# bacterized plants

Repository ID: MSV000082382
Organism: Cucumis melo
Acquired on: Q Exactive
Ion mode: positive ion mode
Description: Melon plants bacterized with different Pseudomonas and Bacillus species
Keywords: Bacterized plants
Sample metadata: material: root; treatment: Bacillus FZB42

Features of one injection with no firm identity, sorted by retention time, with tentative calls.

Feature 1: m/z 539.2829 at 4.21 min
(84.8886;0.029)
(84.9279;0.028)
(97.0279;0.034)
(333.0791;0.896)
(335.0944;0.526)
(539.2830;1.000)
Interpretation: Best ion formula, uncertain: C26H44NaO10+. Class: Prenol lipids.
Peak assignments: 539.2830 = precursor | 335.0944 = C11H20NaO10+ | 333.0791 = C11H18NaO10+
Candidates for C26H44O10 [M+Na]+, with the chance of each: CC1CCC(C(C)(C)OC2OC(COC3OCC(O)C(O)C3O)C(O)C(O)C2O)CC2=C1CCC2C (0.11) | none of these (0.89)

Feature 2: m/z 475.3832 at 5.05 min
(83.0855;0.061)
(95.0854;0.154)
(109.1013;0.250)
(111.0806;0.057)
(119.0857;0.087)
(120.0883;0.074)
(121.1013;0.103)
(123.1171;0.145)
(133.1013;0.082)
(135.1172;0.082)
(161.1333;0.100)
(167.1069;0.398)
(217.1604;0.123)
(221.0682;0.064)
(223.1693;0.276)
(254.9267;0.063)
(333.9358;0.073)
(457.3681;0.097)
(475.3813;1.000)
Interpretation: Fragments with one fitting formula: 161.1333 C12H17+, 135.1172 C10H15+, 133.1013 C10H13+, 123.1171 C9H15+, 121.1013 C9H13+, 119.0857 C9H11+, 111.0806 C7H11O+, 109.1013 C8H13+, 95.0854 C7H11+, 83.0855 C6H11+.

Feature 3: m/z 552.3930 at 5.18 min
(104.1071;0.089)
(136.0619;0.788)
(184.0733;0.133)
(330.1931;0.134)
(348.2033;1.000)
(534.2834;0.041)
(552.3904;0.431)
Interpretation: Fragments with one fitting formula: 136.0619 C5H6N5+, 104.1071 C5H14NO+. Often a marker: 136.0619 (protonated adenine); isomers are possible.

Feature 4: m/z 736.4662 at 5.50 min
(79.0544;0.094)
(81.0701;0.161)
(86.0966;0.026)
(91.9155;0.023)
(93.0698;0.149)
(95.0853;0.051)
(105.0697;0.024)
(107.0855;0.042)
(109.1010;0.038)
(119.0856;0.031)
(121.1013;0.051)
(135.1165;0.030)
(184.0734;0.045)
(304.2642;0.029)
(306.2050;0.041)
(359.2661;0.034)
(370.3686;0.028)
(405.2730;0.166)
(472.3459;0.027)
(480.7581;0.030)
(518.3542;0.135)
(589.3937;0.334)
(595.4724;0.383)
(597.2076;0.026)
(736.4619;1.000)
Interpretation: Fragments with one fitting formula: 135.1165 C10H15+, 121.1013 C9H13+, 119.0856 C9H11+, 109.1010 C8H13+, 107.0855 C8H11+, 105.0697 C8H9+, 95.0853 C7H11+, 93.0698 C7H9+, 86.0966 C5H12N+, 81.0701 C6H9+, 79.0544 C6H7+.

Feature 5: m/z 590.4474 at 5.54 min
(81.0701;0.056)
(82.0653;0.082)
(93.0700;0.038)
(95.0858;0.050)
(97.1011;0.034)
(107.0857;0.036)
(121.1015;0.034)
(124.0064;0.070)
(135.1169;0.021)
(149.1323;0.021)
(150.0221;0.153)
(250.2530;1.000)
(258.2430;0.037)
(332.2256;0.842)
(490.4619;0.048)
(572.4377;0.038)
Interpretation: Ion C32H64NO6S+, likely [M+H]+ of C32H63NO6S; structure open.
Peak assignments: 490.4619 = C32H60NO2+ loss of H4O4S | 332.2256 = C17H34NO3S+ | 250.2530 = C17H32N+ | 150.0221 = C4H8NO3S+ | 124.0064 = C2H6NO3S+ | 95.0858 = C7H11+ | 82.0653 = C5H8N+ | 81.0701 = C6H9+
Candidates, with the chance of each: CC(C)CCCCCCCCCC=CC(O)C(CS(=O)(=O)O)NC(=O)C(O)CCCCCCCCCCC(C)C as [M+H]+ (0.44) | CCCCCCCCCCCCC=CC(O)C(CS(=O)(=O)O)NC(=O)C(O)CCCCCCCCCCCCC as [M+H]+ (0.10) | RIF-1, CC(C)CCCCCCCCCCC(O)C(=O)NC(CS(=O)(=O)O)C(O)CC(O)CCCCCCCCCC(C)C as [M+H-H2O]+ (0.03) | none of these (0.43)

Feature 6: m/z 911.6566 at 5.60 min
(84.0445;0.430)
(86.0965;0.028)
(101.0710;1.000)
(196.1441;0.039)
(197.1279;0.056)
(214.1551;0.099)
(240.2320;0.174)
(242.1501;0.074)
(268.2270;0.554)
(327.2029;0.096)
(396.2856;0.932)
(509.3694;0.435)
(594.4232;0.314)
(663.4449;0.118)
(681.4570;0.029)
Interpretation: Fragments with one fitting formula: 101.0710 C4H9N2O+, 84.0445 C4H6NO+. Often a marker: 84.0445 (glutamate or glutamine fragment); isomers are possible.

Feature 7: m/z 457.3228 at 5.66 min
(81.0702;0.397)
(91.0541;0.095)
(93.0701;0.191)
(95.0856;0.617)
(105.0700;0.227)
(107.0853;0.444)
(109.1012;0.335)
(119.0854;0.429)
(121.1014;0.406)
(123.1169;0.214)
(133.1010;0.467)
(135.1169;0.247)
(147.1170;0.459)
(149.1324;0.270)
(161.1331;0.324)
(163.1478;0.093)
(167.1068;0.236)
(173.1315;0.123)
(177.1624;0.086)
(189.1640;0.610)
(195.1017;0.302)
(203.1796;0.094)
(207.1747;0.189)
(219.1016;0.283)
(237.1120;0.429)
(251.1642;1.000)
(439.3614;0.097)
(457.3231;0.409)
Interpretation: Fragments with one fitting formula: 163.1478 C12H19+, 161.1331 C12H17+, 149.1324 C11H17+, 147.1170 C11H15+, 135.1169 C10H15+, 133.1010 C10H13+, 123.1169 C9H15+, 121.1014 C9H13+, 119.0854 C9H11+, 109.1012 C8H13+, 107.0853 C8H11+, 105.0700 C8H9+, 95.0856 C7H11+, 93.0701 C7H9+, 91.0541 C7H7+, 81.0702 C6H9+.

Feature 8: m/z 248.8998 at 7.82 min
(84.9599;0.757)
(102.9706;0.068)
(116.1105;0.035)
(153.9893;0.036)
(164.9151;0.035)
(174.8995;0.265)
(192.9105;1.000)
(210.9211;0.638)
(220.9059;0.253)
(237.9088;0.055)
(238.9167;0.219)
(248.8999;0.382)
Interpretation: Reads as inorganic or metal-containing ion.
